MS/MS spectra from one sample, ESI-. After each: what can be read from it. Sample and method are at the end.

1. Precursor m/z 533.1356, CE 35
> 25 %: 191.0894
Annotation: Ion formula probably C18H29O18-. A better scan would help confirm this. Much of the strong signal is not assigned to this ion. The spectrum may be mixed. RT = 15.2 min

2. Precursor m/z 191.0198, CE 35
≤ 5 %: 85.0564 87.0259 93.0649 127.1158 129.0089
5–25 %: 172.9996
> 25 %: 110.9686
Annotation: Ion formula probably C6H7O7-. A better scan would help confirm this. Much of the strong signal is not assigned to this ion. The spectrum may be mixed. RT = 15.4 min

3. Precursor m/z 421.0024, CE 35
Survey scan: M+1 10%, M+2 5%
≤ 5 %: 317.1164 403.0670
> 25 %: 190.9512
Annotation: Likely inorganic or metal-containing ion. Estimated probability 0.65. RT = 15.4 min

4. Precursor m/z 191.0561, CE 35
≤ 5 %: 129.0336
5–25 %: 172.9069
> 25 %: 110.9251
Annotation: Ion formula probably C7H11O6-. Much of the strong signal is not assigned to this ion. The spectrum may be mixed. RT = 15.6 min

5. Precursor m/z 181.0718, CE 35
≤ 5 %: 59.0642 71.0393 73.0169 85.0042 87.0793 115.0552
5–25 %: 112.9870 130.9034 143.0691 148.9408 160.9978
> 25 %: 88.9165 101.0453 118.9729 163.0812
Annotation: Ion formula probably C6H13O6-. A better scan would help confirm this. Much of the strong signal is not assigned to this ion. The spectrum may be mixed. RT = 15.7 min

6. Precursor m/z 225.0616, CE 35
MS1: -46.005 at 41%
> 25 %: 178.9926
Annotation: Ion formula probably C7H13O8-. This ion alone may not settle the call. Much of the strong signal is not assigned to this ion. RT = 15.8 min

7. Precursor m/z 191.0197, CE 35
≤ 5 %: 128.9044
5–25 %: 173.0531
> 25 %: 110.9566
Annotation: Ion formula probably C6H7O7-. Much of the strong signal is not assigned to this ion. The spectrum may be mixed. RT = 15.9 min

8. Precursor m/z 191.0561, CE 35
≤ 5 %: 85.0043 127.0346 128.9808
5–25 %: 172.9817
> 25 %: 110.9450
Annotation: Ion formula probably C7H11O6-. A better scan would help confirm this. Much of the strong signal is not assigned to this ion. The spectrum may be mixed. RT = 16.1 min

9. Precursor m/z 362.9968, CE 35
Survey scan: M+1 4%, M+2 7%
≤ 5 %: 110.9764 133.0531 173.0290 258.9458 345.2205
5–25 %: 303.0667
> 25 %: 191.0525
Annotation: Likely inorganic or metal-containing ion. A better scan would help confirm this. Estimated probability 0.78. RT = 16.2 min

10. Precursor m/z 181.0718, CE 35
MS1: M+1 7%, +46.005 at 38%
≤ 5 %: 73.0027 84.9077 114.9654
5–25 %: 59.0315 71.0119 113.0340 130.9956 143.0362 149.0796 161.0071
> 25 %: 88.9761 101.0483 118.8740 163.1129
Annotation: Ion formula probably C6H13O6-. Much of the strong signal is not assigned to this ion. RT = 16.4 min

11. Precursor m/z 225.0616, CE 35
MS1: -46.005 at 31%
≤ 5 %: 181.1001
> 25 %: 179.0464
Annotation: Ion formula probably C7H13O8-. A better scan would help confirm this. Much of the strong signal is not assigned to this ion. RT = 16.4 min

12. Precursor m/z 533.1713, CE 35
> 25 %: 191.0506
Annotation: Candidate ion formulas, none certain: C32H25N2O6- (score 0.12, explains 69%). The spectrum may be mixed. RT = 16.4 min

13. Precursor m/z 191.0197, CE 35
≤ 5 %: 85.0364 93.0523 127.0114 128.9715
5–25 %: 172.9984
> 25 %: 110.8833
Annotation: Ion formula probably C6H7O7-. A better scan would help confirm this. Much of the strong signal is not assigned to this ion. The spectrum may be mixed. RT = 16.5 min

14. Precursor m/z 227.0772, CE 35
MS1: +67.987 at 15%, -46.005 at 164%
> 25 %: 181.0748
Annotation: Ion formula probably C7H15O8-. This ion alone may not settle the call. RT = 16.7 min

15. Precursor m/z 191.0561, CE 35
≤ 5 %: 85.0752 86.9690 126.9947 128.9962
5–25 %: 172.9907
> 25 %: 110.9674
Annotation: Ion formula probably C7H11O6-. Much of the strong signal is not assigned to this ion. The spectrum may be mixed. RT = 16.7 min

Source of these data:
Listed for the study as a whole: Petroselinum crispum, blank sample
Mass spectrometer: LTQ-FT (Thermo Fisher Scientific)
Sample: treatment: greenhouse grown, 34S labeled; tissue: shoot; organism: Petroselinum crispum; cultivar: Paramount
Project: LC-MS analysis of parsley
Accession: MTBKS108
